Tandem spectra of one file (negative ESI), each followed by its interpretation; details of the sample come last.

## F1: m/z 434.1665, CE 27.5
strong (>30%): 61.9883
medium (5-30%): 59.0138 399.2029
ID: By mass alone: 59.0138 C2H3O2-. Ranked ion formulas (unconfirmed): C18H28NO11- 0.90. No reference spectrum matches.

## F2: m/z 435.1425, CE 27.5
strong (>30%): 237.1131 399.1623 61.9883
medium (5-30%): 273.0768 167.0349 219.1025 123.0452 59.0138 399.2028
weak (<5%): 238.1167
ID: Fragments: 237.1131 C13H17O4-, 167.0349 C8H7O4-. Tentative composition C19H28ClO9-.

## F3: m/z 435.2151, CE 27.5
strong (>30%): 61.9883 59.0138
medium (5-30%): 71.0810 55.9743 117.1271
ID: By mass alone: 59.0138 C2H3O2-. No formula scored well. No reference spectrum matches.

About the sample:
Species named by the depositors: Ardisia japonica
Instrument: Q Exactive
Study: Reference metabolome of Ardisia japonica, several tissues, redundant spectra removed
